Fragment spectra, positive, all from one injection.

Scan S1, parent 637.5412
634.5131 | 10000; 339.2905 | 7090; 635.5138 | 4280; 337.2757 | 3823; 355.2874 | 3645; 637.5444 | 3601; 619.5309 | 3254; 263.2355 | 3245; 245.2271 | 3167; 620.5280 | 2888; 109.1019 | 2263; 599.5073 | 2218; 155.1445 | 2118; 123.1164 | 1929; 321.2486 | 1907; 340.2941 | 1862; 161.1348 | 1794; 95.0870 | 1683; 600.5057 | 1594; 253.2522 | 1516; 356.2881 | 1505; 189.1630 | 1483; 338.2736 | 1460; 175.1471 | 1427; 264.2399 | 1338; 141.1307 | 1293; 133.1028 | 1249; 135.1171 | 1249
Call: Best ion formula, uncertain: C39H73O6+. This ion alone may not settle the call. tR 692 s.

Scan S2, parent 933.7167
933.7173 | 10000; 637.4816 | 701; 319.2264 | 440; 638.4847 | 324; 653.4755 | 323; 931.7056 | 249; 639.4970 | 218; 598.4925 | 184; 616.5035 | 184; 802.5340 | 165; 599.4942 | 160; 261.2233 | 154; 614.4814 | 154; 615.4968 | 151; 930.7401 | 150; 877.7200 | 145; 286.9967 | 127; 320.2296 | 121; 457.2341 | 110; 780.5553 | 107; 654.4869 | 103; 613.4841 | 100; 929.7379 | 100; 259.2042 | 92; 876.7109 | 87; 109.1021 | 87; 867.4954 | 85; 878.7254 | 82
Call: Low-mass fragments fit 109.1021 C8H13+. tR 790 s.

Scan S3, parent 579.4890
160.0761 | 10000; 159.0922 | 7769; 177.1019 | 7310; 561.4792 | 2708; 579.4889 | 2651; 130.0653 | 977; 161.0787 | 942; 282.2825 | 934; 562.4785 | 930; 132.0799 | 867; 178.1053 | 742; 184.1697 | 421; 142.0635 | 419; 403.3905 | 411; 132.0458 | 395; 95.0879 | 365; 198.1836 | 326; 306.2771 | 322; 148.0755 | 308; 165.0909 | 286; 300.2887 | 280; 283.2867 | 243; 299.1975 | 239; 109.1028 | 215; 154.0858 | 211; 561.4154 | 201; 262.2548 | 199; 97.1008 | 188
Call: Neutral losses: H2O to 561.4792. Low-mass fragments fit 159.0922 C10H11N2+, 130.0653 C9H8N+. Possible markers: 159.0922 (tryptophan immonium). tR 676 s.

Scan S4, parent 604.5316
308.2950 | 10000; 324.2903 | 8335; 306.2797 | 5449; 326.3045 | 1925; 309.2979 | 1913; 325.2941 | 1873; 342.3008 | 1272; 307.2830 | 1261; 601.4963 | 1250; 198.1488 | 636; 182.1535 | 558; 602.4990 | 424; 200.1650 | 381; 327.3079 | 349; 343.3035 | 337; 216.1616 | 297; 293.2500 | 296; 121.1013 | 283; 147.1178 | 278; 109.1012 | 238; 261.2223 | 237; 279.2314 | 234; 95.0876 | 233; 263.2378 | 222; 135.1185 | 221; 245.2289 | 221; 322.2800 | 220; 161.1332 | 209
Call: Ranked ion formulas (unconfirmed): C38H70NO4+ (58% of fragment height). If right, neutral C38H66O4, [M+NH4]+. Under C38H70NO4+: main product ions: 342.3008 C20H40NO3+, 324.2903 C20H38NO2+, 308.2950 C20H38NO+, 306.2797 C20H36NO+, 198.1488 C11H20NO2+. tR 658 s.

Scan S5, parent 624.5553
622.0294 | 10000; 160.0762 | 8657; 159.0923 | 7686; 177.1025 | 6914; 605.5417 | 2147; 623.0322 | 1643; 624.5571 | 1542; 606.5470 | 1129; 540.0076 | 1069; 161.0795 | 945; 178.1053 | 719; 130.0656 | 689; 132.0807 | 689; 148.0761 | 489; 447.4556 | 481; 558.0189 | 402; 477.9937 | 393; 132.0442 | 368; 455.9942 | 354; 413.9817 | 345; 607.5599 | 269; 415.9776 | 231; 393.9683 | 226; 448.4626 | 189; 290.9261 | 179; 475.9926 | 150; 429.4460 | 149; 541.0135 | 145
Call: Neutral losses: H2O to 606.5470. Low-mass fragments fit 159.0923 C10H11N2+, 132.0807 C9H10N+, 130.0656 C9H8N+. Possible markers: 159.0923 (tryptophan immonium). tR 777 s.

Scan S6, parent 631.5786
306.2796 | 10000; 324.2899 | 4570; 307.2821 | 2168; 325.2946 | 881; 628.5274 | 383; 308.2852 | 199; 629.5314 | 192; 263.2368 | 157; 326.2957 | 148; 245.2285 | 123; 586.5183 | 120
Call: Ranked ion formulas (unconfirmed): C40H75N2O3+ (50% of fragment height). If right, neutral C40H74N2O3, [M+H]+. Under C40H75N2O3+: main product ions: 324.2899 C20H38NO2+, 306.2796 C20H36NO+. tR 684 s.

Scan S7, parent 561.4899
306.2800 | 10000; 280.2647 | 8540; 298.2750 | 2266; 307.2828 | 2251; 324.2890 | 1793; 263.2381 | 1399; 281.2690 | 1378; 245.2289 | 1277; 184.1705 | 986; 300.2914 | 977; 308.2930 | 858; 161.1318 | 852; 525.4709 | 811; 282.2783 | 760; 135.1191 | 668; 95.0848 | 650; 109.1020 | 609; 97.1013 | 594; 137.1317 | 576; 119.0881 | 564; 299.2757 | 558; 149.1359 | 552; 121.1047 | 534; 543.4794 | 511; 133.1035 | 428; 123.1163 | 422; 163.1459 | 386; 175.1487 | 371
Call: Best ion formula, uncertain: C36H65O4+. This scan alone may not settle the call. Some main peaks are unassigned, so the spectrum may be mixed. tR 679 s.

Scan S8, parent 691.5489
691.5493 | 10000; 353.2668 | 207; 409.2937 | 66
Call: Best ion formula, uncertain: C40H76NaO7+. tR 673 s.
Peak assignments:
  353.2668 = C19H38NaO4+
  409.2937 = C22H42NaO5+
  691.5493 = C40H76NaO7+ precursor

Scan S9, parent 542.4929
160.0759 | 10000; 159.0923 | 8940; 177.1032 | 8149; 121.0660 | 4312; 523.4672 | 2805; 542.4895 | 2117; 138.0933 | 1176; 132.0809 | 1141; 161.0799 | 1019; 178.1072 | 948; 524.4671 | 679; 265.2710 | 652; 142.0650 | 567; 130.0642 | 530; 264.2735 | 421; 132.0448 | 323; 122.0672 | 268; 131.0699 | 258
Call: Best ion formula, uncertain: C36H64NO2+. This scan alone may not settle the call. Some main peaks are unassigned, so the spectrum may be mixed. tR 683 s.

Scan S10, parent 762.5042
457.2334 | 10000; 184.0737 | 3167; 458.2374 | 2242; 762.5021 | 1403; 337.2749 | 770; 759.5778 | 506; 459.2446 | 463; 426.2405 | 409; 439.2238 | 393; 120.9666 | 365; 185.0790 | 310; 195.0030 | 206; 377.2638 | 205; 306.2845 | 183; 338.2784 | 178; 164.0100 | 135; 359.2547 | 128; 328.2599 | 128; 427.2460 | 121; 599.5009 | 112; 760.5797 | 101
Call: C41H74NNaO8P+; most likely C41H74NO8P as [M+Na]+. No structure assigned. Confidence 0.93. tR 737 s.
Peak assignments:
  337.2749 = C21H37O3+
  457.2334 = C21H39NaO7P+
  762.5021 = C41H74NNaO8P+ precursor
Possible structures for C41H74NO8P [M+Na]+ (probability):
  LNAPE 18:2/N-18:2, CCCCCC=CCC=CCCCCCCCC(=O)NCCOP(=O)(O)OCC(O)COC(=O)CCCCCCCC=CCC=CCCCCC, p=30%
  not listed, p=70%

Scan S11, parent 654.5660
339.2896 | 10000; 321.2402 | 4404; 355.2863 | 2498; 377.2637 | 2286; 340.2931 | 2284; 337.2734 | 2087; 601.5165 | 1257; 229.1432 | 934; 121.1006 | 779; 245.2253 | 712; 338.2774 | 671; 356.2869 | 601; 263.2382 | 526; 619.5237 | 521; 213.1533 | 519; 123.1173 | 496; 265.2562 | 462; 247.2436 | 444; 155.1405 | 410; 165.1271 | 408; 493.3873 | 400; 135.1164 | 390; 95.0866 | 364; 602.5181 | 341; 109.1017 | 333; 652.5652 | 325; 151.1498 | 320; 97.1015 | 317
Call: Best ion formula, uncertain: C39H76NO6+. This ion alone may not settle the call. Confidence 0.63. tR 695 s.
Peak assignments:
  123.1173 = C9H15+
  165.1271 = C11H17O+
  247.2436 = C18H31+
  263.2382 = C18H31O+
  339.2896 = C21H39O3+
  355.2863 = C21H39O4+

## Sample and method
Source given for the study: food metagenome
Acquired on: maXis
Extract: ethanol-water
Material: food
Method: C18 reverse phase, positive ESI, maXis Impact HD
Title: GFOP - Food - Plate1-26;28
Keywords: Food, Global FoodOmics, GFOP, Beverage
